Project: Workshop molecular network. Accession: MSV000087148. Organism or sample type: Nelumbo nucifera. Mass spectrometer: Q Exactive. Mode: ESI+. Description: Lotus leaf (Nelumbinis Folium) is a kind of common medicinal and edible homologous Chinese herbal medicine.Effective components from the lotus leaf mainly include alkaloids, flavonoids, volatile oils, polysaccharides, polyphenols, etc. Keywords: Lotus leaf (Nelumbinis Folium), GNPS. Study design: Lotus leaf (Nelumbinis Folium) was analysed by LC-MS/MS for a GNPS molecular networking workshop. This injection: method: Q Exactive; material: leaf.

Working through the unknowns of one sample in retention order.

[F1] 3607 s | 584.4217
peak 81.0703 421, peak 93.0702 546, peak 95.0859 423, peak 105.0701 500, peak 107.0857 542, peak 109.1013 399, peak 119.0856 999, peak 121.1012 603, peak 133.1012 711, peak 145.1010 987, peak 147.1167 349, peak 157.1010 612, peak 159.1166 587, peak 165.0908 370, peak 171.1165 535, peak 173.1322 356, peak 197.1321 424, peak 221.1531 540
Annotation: By mass alone: 159.1166 C12H15+, 157.1010 C12H13+, 145.1010 C11H13+, 133.1012 C10H13+, 121.1012 C9H13+, 119.0856 C9H11+, 107.0857 C8H11+, 93.0702 C7H9+. No confident formula. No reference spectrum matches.

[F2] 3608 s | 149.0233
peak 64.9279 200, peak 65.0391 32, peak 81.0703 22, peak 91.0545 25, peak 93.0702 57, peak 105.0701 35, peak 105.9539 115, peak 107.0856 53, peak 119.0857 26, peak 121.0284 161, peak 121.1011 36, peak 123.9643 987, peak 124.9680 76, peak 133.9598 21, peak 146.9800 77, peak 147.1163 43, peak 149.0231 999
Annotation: Neutral losses: CO to 121.0284. Ion formula probably C8H5O3+. Some main peaks are unassigned, so the spectrum may be mixed.

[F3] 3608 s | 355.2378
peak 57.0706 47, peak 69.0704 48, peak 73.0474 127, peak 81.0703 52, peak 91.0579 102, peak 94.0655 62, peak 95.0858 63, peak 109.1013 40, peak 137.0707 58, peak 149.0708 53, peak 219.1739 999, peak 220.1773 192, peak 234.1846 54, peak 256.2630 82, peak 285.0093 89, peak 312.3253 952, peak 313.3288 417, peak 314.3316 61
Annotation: [M+H]+ of C22H30N2O2; a weak lead is 1-[(3,5-ditert-butyl-4-hydroxyphenyl)methyl]-3-phenylurea, CC(C)(C)c1cc(CNC(=O)Nc2ccccc2)cc(C(C)(C)C)c1O or something close to it. Some main peaks are unassigned, so the spectrum may be mixed.

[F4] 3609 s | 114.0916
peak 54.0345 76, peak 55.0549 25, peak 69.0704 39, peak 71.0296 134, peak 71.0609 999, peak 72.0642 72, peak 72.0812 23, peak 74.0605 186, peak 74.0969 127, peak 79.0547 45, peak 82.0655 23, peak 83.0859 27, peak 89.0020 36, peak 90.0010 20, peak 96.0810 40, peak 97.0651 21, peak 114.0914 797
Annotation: Fragments: 79.0547 C6H7+, 74.0605 C3H8NO+, 54.0345 C3H4N+. Ion C6H12NO+, likely [M+H]+ of C6H11NO; structure open. Some main peaks are unassigned, so the spectrum may be mixed.

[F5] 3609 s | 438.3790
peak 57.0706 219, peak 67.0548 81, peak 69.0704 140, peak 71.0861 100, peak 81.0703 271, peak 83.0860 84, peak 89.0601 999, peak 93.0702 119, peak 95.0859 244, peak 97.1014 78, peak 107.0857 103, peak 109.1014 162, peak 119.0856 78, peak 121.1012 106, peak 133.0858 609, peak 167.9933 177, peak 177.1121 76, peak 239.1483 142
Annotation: Ion C23H52NO6+, likely [M+NH4]+ of C23H48O6; structure open. Likely class: Organooxygen compounds. This scan alone may not settle the call. Estimated probability 0.91.
Candidates for C23H48O6 [M+NH4]+, with the chance of each: 2-[2-[2-[2-(2-tridecoxyethoxy)ethoxy]ethoxy]ethoxy]ethanol, CCCCCCCCCCCCCOCCOCCOCCOCCOCCO 26%; other 74%

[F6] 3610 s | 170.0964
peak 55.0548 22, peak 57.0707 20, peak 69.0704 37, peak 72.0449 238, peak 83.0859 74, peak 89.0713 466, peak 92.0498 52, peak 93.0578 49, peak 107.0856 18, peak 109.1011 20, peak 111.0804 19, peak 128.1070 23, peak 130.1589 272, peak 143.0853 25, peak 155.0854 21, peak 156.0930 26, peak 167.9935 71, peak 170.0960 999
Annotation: Neutral losses: C6H6 to 92.0498. Composition C12H12N+; not identified further.

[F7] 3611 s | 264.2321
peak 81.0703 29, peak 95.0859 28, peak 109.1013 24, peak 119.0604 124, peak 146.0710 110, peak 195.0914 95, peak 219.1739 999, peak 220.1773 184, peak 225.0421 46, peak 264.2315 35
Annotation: Neutral losses: C2H7N to 219.1739. Ion formula probably C17H30NO+. Likely class: Benzene and substituted derivatives. Estimated probability 0.75.

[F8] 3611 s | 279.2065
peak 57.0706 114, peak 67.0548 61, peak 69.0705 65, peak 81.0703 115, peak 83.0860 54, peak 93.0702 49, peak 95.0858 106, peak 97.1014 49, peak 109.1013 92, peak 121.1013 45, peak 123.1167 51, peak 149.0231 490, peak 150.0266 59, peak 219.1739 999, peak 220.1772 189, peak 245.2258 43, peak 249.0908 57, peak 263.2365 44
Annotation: Fragments: 219.1739 C15H23O+, 81.0703 C6H9+. Ion formula probably C16H27N2O2+. Estimated probability 0.68.
Candidates for C16H26N2O2 [M+H]+, with the chance of each: (3,5-ditert-butyl-4-hydroxyphenyl)methylurea, CC(C)(C)c1cc(CNC(N)=O)cc(C(C)(C)C)c1O 13%; CN(Cc1cc(C(C)(C)C)c(O)c(C(C)(C)C)c1)N=O (in silico) 9%; other 78%

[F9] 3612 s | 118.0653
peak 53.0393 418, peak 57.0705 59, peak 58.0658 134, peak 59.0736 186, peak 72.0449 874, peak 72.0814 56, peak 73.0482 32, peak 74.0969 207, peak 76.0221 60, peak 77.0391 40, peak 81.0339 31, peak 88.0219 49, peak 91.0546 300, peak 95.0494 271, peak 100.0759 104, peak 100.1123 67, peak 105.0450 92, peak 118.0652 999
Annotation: Neutral losses: HCN to 91.0546. Assigned ions: 91.0546 C7H7+, 53.0393 C4H5+. Composition C8H8N+; not identified further.

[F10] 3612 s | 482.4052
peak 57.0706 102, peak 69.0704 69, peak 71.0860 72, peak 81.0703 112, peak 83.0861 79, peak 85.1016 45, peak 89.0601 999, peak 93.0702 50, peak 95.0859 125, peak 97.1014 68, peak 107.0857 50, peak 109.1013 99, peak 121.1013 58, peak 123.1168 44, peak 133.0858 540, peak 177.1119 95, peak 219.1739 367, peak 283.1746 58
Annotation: By mass alone: 133.0858 C6H13O3+, 109.1013 C8H13+, 95.0859 C7H11+, 89.0601 C4H9O2+, 83.0861 C6H11+, 81.0703 C6H9+, 71.0860 C5H11+, 69.0704 C5H9+. No confident formula. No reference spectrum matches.

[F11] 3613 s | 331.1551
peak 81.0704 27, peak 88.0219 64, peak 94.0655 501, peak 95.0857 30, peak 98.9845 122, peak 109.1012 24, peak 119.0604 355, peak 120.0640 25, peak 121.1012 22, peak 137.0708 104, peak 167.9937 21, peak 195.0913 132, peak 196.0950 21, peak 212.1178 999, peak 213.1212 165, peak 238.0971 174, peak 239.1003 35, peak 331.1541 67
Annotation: Ion formula probably C20H19N4O+. Estimated probability 0.69.
Candidates for C20H18N4O [M+H]+, with the chance of each: 1-(N,N'-diphenylcarbamimidoyl)-3-phenylurea, O=C(NC(=Nc1ccccc1)Nc1ccccc1)Nc1ccccc1 34%; other 66%

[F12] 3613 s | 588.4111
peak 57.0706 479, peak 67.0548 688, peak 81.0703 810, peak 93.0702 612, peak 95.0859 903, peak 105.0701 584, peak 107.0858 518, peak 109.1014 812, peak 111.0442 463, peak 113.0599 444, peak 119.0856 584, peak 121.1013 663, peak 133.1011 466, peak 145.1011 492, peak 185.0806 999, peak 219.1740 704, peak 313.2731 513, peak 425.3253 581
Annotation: By mass alone: 121.1013 C9H13+, 119.0856 C9H11+, 109.1014 C8H13+, 107.0858 C8H11+, 105.0701 C8H9+, 95.0859 C7H11+, 93.0702 C7H9+, 81.0703 C6H9+. Candidate ion formulas, none certain: C31H58NO9+ 0.41. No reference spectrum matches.

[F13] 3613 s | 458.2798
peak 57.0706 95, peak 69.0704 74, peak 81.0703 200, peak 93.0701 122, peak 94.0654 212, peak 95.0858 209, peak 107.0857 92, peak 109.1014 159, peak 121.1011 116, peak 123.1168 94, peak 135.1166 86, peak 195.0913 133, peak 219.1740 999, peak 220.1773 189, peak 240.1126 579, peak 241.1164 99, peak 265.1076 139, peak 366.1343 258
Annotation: By mass alone: 123.1168 C9H15+, 121.1011 C9H13+, 109.1014 C8H13+, 107.0857 C8H11+, 95.0858 C7H11+, 94.0654 C6H8N+, 93.0701 C7H9+, 81.0703 C6H9+. No confident formula. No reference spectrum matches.

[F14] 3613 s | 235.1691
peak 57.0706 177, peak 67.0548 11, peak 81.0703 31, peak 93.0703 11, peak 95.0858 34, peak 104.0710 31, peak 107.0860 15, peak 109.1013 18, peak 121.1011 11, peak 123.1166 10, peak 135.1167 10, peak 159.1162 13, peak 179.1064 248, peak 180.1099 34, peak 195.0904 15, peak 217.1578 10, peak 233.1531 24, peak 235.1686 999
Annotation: Neutral losses: C4H8 to 179.1064. Main product ions: 179.1064 C11H15O2+, 95.0858 C7H11+, 81.0703 C6H9+, 57.0706 C4H9+. [M+H]+ of C15H22O2; a weak lead is 3,5-Ditert-butyl-4-hydroxybenzaldehyde, CC(C)(C)c1cc(C=O)cc(C(C)(C)C)c1O or something close to it. Estimated probability 0.53.
Candidates for C15H22O2 [M+H]+, with the chance of each: 3,5-Ditert-butyl-4-hydroxybenzaldehyde, CC(C)(C)c1cc(C=O)cc(C(C)(C)C)c1O 40%; 3,5-Di-tert-butylsalicylaldehyde, CC(C)(C)c1cc(C=O)c(O)c(C(C)(C)C)c1 6%; other 54%

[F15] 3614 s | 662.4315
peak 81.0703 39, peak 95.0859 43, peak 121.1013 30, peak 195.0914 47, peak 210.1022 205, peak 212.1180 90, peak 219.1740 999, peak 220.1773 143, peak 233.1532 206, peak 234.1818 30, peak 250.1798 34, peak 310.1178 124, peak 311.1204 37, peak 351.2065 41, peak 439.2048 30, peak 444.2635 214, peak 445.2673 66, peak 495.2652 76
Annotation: Ion formula probably C30H64NO14+. The call may need more than this one scan. Estimated probability 0.64.
Candidates for C30H60O14 [M+NH4]+, with the chance of each: C=CCOCCOCCOCCOCCOCCOCCOCCOCCOCCOCCOCCOCCOCCOC 10%; other 90%

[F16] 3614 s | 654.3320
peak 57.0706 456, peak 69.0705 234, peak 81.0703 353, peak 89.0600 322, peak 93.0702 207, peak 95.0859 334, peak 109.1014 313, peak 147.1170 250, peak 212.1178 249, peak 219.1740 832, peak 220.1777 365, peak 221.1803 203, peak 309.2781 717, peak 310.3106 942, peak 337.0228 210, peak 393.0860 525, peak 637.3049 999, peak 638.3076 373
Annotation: Neutral losses: NH3 to 637.3049. By mass alone: 147.1170 C11H15+, 109.1014 C8H13+, 95.0859 C7H11+, 93.0702 C7H9+, 89.0600 C4H9O2+, 81.0703 C6H9+. No confident formula. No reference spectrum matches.

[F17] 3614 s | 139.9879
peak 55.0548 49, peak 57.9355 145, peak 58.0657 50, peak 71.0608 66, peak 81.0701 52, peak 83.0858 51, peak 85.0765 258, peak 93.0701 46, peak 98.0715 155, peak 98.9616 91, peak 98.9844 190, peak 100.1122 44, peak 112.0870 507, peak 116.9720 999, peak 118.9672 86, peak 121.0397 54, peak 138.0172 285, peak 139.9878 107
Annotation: No confident formula. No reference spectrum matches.

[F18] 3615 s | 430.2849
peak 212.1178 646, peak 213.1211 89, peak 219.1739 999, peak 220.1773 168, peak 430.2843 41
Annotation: Ion formula probably C28H36N3O+. Estimated probability 0.63.
Candidates for C28H35N3O [M+H]+, with the chance of each: CC(C)(C)c1cc(CNC(=Nc2ccccc2)Nc2ccccc2)cc(C(C)(C)C)c1O (in silico) 13%; other 87%

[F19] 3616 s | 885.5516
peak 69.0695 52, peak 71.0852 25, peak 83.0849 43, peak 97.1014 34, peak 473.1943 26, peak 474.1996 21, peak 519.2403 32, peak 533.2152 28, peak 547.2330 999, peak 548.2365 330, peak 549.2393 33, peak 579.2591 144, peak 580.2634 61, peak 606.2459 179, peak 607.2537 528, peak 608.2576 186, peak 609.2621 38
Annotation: Fragment formulas: 579.2591 C34H35N4O5+, 547.2330 C33H31N4O4+. Ion formula probably C55H73N4O6+.

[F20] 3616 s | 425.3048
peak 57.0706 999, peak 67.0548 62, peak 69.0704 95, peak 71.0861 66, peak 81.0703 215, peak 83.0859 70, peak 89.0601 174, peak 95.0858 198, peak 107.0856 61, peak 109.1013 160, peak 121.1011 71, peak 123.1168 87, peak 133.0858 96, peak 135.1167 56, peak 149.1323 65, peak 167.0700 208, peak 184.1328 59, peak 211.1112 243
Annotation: Peaks explained: 211.1112 C15H15O+, 57.0706 C4H9+. Ion C28H41O3+, likely [M+H]+ of C28H40O3; structure open. Estimated probability 0.79.

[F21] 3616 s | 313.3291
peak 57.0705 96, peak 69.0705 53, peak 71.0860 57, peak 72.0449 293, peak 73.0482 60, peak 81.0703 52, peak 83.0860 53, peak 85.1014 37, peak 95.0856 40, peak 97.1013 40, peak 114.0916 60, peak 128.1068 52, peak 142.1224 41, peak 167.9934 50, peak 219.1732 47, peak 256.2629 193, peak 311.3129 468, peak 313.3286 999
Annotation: By mass alone: 97.1013 C7H13+, 95.0856 C7H11+, 85.1014 C6H13+, 83.0860 C6H11+, 81.0703 C6H9+, 72.0449 C3H6NO+, 71.0860 C5H11+, 69.0705 C5H9+. No confident formula. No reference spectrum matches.

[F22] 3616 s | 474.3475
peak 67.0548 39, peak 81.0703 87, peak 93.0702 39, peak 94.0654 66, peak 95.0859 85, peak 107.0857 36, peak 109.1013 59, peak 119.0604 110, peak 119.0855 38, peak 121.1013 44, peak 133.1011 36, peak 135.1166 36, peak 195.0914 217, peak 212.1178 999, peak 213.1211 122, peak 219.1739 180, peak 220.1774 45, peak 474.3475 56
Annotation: By mass alone: 119.0604 C7H7N2+, 109.1013 C8H13+, 95.0859 C7H11+, 94.0654 C6H8N+, 81.0703 C6H9+. No confident formula. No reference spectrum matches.

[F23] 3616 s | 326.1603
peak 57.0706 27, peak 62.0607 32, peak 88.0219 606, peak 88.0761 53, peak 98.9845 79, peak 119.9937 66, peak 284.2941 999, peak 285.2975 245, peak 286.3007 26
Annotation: Ion C17H28NOS2+, likely [M+H]+ of C17H27NOS2; structure open. Some main peaks are unassigned, so the spectrum may be mixed.

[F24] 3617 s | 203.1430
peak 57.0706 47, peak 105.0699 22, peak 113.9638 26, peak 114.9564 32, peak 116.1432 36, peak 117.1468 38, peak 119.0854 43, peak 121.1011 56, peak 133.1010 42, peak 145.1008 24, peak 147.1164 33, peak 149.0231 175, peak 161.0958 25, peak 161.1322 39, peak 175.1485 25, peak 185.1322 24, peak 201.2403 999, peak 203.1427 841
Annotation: Fragments: 121.1011 C9H13+, 57.0706 C4H9+. Ion formula probably C14H19O+. Some main peaks are unassigned, so the spectrum may be mixed.

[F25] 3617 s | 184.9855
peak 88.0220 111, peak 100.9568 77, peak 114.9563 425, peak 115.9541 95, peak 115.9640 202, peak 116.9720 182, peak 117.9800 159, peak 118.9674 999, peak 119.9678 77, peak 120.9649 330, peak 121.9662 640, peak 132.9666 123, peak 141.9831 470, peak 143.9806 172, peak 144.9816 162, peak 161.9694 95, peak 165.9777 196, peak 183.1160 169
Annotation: Likely inorganic or metal-containing ion. Estimated probability 0.80.
